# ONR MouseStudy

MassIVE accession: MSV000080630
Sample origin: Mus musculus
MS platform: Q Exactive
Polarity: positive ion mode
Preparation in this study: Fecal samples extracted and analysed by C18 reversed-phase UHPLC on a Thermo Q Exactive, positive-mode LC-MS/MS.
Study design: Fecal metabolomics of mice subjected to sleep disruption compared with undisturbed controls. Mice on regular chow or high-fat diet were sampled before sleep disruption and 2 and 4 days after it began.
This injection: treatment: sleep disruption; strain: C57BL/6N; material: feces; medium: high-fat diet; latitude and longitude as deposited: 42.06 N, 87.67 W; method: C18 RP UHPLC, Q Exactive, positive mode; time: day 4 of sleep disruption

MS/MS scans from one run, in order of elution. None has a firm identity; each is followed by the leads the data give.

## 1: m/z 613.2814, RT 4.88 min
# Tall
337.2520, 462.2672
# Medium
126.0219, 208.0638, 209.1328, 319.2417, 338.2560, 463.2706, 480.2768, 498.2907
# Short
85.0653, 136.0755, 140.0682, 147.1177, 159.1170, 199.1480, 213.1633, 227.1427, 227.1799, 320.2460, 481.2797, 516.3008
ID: [M+NH4]+ of C26H45NO10S2; a weak lead is 3-Sulfocholyltaurine, CC(CCC(=O)NCCS(=O)(=O)O)C1CCC2C3C(O)CC4CC(OS(=O)(=O)O)CCC4(C)C3CC(O)C12C or something close to it. Class: Steroids and steroid derivatives.
Chance of each structure for C26H45NO10S2 [M+NH4]+: 28% 3-Sulfocholyltaurine, CC(CCC(=O)NCCS(=O)(=O)O)C1CCC2C3C(O)CC4CC(OS(=O)(=O)O)CCC4(C)C3CC(O)C12C; 14% CC(CCC(=O)NCCS(=O)(=O)O)C1CCC2C3C(OS(=O)(=O)O)CC4CC(O)CCC4(C)C3CC(O)C12C; 3% CC(CCC(=O)NCCS(=O)(=O)O)C1CCC2C3C(O)CC4CC(O)CCC4(C)C3CC(OS(=O)(=O)O)C12C (in silico); 55% not listed

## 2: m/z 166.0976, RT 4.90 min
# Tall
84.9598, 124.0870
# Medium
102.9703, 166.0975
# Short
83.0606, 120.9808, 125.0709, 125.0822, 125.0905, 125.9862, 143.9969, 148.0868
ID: Losses from the precursor: C2H2O to 124.0870. Ion formula probably C8H12N3O+. Much of the strong signal is not assigned to this ion.

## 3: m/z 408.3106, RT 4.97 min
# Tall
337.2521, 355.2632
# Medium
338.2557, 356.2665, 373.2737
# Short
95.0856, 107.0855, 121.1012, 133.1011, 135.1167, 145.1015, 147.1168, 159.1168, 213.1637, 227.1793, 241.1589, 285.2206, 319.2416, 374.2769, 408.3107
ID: Losses from the precursor: H2O + NH3 to 373.2737. Assigned ions: 373.2737 C24H37O3+, 355.2632 C24H35O2+, 337.2521 C24H33O+, 319.2416 C24H31+. [M+NH4]+ of C24H38O4; a weak lead is 7alpha-hydroxy-3-oxo-5beta-cholan-24-oate, CC(CCC(=O)O)C1CCC2C3C(O)CC4CC(=O)CCC4(C)C3CCC12C or something close to it. Class: Steroids and steroid derivatives.
Chance of each structure for C24H38O4 [M+NH4]+: 30% Apocholic acid, CC(CCC(=O)O)C1CCC2=C3CCC4CC(O)CCC4(C)C3CC(O)C21C; 12% 7alpha-hydroxy-3-oxo-5beta-cholan-24-oate, CC(CCC(=O)O)C1CCC2C3C(O)CC4CC(=O)CCC4(C)C3CCC12C; 58% not listed

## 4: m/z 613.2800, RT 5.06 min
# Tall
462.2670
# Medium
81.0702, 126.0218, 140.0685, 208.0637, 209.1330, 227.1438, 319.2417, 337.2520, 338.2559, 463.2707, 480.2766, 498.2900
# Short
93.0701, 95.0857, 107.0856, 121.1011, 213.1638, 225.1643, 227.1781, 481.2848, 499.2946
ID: Peaks explained: 498.2900 C23H48NO6S2+, 462.2670 C22H40NO9+, 227.1438 C16H19O+, 208.0637 C7H14NO4S+, 126.0218 C2H8NO3S+, 81.0702 C6H9+. [M+NH4]+ of C26H45NO10S2; a weak lead is 3-Sulfocholyltaurine, CC(CCC(=O)NCCS(=O)(=O)O)C1CCC2C3C(O)CC4CC(OS(=O)(=O)O)CCC4(C)C3CC(O)C12C or something close to it. Class: Steroids and steroid derivatives.
Chance of each structure for C26H45NO10S2 [M+NH4]+: 28% 3-Sulfocholyltaurine, CC(CCC(=O)NCCS(=O)(=O)O)C1CCC2C3C(O)CC4CC(OS(=O)(=O)O)CCC4(C)C3CC(O)C12C; 14% CC(CCC(=O)NCCS(=O)(=O)O)C1CCC2C3C(OS(=O)(=O)O)CC4CC(O)CCC4(C)C3CC(O)C12C; 3% CC(CCC(=O)NCCS(=O)(=O)O)C1CCC2C3C(O)CC4CC(O)CCC4(C)C3CC(OS(=O)(=O)O)C12C (in silico); 55% not listed

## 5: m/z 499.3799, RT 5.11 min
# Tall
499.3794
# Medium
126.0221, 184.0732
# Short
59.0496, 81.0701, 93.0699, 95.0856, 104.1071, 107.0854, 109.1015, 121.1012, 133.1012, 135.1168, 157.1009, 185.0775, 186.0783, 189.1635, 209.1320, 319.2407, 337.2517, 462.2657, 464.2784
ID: Low-mass fragments fit 109.1015 C8H13+, 95.0856 C7H11+, 81.0701 C6H9+.

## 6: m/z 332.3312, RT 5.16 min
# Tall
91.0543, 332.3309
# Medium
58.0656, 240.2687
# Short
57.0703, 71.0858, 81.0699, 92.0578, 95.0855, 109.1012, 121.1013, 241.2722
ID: Fragment formulas: 240.2687 C16H34N+, 95.0855 C7H11+, 91.0543 C7H7+, 58.0656 C3H8N+. Likely Benzyl-dimethyl-tetradecylammonium, CCCCCCCCCCCCCC[N+](C)(C)Cc1ccccc1 or a close isomer (C23H42N, [M]+). Class: Benzene and substituted derivatives.
Chance of each structure for C23H42N [M]+: 81% Benzyl-dimethyl-tetradecylammonium, CCCCCCCCCCCCCC[N+](C)(C)Cc1ccccc1; 19% not listed

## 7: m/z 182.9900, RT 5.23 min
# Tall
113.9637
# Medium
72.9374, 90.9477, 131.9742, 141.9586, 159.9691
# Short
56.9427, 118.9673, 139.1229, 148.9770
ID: Reads as inorganic or metal-containing ion.

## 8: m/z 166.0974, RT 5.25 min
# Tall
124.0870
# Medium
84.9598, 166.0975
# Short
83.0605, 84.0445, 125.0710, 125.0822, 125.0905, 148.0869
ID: Losses from the precursor: C2H2O to 124.0870. Fragment formulas: 148.0869 C8H10N3+, 125.0710 C6H9N2O+, 124.0870 C6H10N3+, 84.0445 C4H6NO+, 83.0605 C4H7N2+. Ion C8H12N3O+, likely [M+H]+ of C8H11N3O; structure open.
Chance of each structure for C8H11N3O [M+H]+: 9% N-(2,5-dimethylpyrimidin-4-yl)acetamide, CC(=O)Nc1nc(C)ncc1C (in silico); 4% CC(=O)Nc1cnc(C)nc1C (in silico); 4% CC(=O)Nc1nc(C)cnc1C (in silico); 83% not listed
